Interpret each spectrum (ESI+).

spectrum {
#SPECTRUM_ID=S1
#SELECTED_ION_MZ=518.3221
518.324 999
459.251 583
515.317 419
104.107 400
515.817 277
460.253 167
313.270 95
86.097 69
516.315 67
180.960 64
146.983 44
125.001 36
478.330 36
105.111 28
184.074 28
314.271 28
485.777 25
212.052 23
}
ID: Likely the lipid LPC 16:0 (C24H50NO7P, [M+Na]+). Elutes at 4.1 min.

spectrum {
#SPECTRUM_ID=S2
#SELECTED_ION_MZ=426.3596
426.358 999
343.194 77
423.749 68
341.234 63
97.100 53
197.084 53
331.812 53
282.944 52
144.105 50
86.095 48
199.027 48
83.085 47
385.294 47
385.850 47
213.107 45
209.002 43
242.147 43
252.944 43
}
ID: Best ion formula, uncertain: C25H48NO4+. This scan alone may not settle the call. Elutes at 4.9 min.

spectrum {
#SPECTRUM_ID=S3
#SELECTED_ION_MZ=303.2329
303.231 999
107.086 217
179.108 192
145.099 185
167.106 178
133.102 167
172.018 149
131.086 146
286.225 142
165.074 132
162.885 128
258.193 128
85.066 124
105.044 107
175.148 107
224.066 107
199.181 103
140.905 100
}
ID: Ion formula C20H31O2+; adduct and structure open. Elutes at 4.5 min.

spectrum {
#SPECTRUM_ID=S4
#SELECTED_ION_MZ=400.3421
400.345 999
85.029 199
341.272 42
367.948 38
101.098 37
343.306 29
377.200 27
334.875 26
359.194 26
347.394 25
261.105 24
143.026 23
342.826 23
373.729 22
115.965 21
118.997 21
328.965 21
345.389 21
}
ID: Best ion formula, uncertain: C23H46NO4+. Elutes at 4.5 min.

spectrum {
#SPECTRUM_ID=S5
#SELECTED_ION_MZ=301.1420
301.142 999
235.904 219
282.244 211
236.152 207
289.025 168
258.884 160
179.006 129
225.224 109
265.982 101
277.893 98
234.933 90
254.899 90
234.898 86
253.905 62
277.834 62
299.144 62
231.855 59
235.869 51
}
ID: Ion formula C16H22NaO4+; adduct and structure open. This ion alone may not settle the call. Elutes at 4.8 min.

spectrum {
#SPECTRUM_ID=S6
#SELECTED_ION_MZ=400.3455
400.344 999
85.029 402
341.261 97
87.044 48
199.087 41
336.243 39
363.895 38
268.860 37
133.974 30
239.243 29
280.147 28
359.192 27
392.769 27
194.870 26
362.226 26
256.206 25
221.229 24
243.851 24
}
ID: Best ion formula, uncertain: C23H46NO4+. Class: Fatty Acyls. Elutes at 4.5 min.
Assigned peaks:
  m/z 400.344 C23H46NO4+ precursor
  m/z 87.044 C4H7O2+
  m/z 85.029 C4H5O2+

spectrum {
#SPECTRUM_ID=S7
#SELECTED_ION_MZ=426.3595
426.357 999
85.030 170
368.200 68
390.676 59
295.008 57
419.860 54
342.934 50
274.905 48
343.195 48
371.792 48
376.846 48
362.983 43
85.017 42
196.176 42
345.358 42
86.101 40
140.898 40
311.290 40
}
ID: Best ion formula, uncertain: C25H48NO4+. This scan alone may not settle the call. Elutes at 4.8 min.

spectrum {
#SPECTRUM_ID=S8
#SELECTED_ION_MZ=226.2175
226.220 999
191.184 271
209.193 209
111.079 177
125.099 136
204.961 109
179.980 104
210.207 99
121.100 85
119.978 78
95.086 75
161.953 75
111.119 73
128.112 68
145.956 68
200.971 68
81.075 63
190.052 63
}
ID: Not annotated. Elutes at 4.1 min.

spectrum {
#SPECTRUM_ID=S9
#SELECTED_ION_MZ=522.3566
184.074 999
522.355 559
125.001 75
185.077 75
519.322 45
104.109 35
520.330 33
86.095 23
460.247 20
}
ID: Ion formula C26H53NO7P+; adduct and structure open. Class: Glycerophospholipids. This scan alone may not settle the call. Elutes at 4.2 min.
Assigned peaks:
  m/z 522.355 C26H53NO7P+ precursor
  m/z 184.074 C5H15NO4P+
  m/z 125.001 C2H6O4P+

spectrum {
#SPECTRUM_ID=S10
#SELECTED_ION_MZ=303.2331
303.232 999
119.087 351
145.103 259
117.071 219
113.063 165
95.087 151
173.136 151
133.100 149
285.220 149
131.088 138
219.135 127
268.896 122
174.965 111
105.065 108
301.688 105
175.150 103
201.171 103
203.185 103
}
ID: Ion formula C20H31O2+; adduct and structure open. This scan alone may not settle the call. Elutes at 4.5 min.

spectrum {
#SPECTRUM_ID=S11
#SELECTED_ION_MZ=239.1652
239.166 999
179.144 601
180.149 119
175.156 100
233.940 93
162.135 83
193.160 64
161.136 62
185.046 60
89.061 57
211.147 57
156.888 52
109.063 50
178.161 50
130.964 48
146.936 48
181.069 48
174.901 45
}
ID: Ion C14H23O3+, likely [M+H]+ of C14H22O3; structure open. This scan alone may not settle the call. Elutes at 4.1 min.
Assigned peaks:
  m/z 239.166 C14H23O3+ precursor
  m/z 193.160 C13H21O+ (CH2O2 lost)
  m/z 179.144 C12H19O+ (C2H4O2 lost)
Ranked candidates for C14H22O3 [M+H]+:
  3,4-Dimethyl-5-pentyl-2-furanpropanoic acid, CCCCCc1oc(CCC(=O)O)c(C)c1C, p=22%
  something else, p=78%

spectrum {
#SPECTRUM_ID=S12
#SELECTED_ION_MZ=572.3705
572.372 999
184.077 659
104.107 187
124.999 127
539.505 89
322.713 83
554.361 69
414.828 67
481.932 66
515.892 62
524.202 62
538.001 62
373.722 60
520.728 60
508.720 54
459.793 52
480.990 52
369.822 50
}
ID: Ion C30H55NO7P+, likely [M+H]+ of C30H54NO7P; structure open. Class: Glycerophospholipids. Elutes at 4.5 min.
Assigned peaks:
  m/z 572.372 C30H55NO7P+ precursor
  m/z 554.361 C30H53NO6P+ (H2O lost)
  m/z 184.077 C12H10NO+
  m/z 104.107 C5H14NO+

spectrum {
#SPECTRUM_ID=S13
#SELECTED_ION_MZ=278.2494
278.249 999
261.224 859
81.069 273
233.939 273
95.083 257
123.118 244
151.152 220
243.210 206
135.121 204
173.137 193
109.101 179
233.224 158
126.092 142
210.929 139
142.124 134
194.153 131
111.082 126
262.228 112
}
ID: Tentatively the lipid FA 18:3 amide (C18H31NO, [M+H]+). Elutes at 4.9 min.
Assigned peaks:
  m/z 278.249 C18H32NO+ precursor
  m/z 261.224 C18H29O+ (NH3 lost)
  m/z 243.210 C18H27+ (H2O + NH3 lost)
  m/z 194.153 C12H20NO+ (C6H12 lost)
  m/z 142.124 C8H16NO+ (C10H16 lost)
  m/z 126.092 C7H12NO+ (C11H20 lost)
  m/z 123.118 C9H15+ (C9H17NO lost)
  m/z 111.082 C7H11O+ (C11H21N lost)
  m/z 109.101 C8H13+ (C10H19NO lost)
  m/z 81.069 C6H9+ (C12H23NO lost)

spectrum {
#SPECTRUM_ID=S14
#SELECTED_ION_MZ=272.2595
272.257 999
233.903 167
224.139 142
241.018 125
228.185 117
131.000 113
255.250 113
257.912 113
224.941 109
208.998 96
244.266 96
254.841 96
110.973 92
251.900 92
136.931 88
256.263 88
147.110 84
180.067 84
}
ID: Best ion formula, uncertain: C16H34NO2+. Elutes at 4.6 min.

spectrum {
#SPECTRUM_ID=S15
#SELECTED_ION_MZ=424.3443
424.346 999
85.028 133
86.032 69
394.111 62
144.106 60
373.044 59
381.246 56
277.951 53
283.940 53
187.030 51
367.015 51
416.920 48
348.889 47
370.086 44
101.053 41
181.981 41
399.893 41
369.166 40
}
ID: Best ion formula, uncertain: C25H46NO4+. This scan alone may not settle the call. Elutes at 4.2 min.

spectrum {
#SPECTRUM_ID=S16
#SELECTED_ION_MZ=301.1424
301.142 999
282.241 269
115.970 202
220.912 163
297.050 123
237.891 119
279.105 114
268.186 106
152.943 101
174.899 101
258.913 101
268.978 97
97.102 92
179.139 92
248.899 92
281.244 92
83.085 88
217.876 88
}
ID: Ion formula C16H22NaO4+; adduct and structure open. This ion alone may not settle the call. Much of the strong signal is not assigned to this ion. Elutes at 4.7 min.

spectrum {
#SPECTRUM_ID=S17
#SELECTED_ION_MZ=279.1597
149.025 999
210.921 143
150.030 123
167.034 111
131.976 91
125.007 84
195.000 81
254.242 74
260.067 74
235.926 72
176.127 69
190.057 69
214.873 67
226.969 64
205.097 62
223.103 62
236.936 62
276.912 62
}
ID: Ion C16H23O4+, likely [M+H]+ of C16H22O4; structure open. Much of the strong signal is not assigned to this ion. Elutes at 4.7 min.

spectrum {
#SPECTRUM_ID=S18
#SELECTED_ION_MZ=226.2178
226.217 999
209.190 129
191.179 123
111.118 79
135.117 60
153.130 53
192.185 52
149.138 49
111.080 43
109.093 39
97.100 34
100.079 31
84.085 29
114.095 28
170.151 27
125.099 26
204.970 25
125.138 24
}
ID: Tentatively the lipid FA 14:1 amide (C14H27NO, [M+H]+). Elutes at 4.1 min.

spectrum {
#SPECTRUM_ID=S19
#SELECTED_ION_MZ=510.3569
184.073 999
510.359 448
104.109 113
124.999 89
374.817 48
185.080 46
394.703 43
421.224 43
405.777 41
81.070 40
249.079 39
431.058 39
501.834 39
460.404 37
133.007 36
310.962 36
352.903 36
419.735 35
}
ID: Ion C25H53NO7P+, likely [M+H]+ of C25H52NO7P; structure open. Class: Glycerophospholipids. Elutes at 4.4 min.
Assigned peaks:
  m/z 510.359 C25H53NO7P+ precursor
  m/z 185.080 C9H13O4+
  m/z 184.073 C5H15NO4P+
  m/z 124.999 C2H6O4P+

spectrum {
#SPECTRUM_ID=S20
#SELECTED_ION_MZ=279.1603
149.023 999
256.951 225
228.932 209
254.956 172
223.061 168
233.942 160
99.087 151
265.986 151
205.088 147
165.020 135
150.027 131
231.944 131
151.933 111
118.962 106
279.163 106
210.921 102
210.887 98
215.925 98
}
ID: [M+H]+ of C16H22O4; a weak lead is Dibutyl phthalate, CCCCOC(=O)c1ccccc1C(=O)OCCCC or something close to it. Much of the strong signal is not assigned to this ion. Elutes at 4.8 min.

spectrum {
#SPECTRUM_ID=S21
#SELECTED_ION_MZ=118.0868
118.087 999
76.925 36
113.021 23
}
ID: Ion formula C5H12NO2+; adduct and structure open. This scan alone may not settle the call. Elutes at 4.6 min.

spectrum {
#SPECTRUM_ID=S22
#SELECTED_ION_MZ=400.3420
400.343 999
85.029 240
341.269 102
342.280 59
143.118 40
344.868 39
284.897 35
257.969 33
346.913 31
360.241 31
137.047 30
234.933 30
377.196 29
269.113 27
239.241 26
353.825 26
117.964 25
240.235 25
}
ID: Ion formula C23H46NO4+; adduct and structure open. Elutes at 4.6 min.

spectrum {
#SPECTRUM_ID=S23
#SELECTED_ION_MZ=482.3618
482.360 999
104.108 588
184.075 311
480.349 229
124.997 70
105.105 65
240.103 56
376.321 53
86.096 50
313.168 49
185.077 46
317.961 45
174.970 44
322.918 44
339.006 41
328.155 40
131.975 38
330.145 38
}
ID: Ranked ion formulas (unconfirmed): C31H48NO3+ (53% of fragment height). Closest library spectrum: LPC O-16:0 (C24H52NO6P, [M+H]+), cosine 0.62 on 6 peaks; too weak to name it. Elutes at 4.4 min.

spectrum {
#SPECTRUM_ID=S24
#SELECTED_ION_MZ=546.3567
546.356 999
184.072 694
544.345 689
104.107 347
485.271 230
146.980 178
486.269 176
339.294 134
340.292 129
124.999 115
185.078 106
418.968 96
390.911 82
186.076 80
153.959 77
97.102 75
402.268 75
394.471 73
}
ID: Best ion formula, uncertain: C28H53NO7P+. Elutes at 4.2 min.

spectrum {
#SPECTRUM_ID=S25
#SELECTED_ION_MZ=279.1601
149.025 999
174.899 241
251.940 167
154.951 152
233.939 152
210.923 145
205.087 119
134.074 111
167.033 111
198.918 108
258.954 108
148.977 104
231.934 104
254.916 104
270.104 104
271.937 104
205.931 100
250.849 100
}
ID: Ion C16H23O4+, likely [M+H]+ of C16H22O4; structure open. Much of the strong signal is not assigned to this ion. Elutes at 4.7 min.

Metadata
Source: Mus musculus
Acquired on: Bruker impact HD (Q-TOF)
Material: serum
Time: embryonic day 17.5
Project: Maternal and fetal metabolites during MIA (mouse) Streptomycin/control E17.5
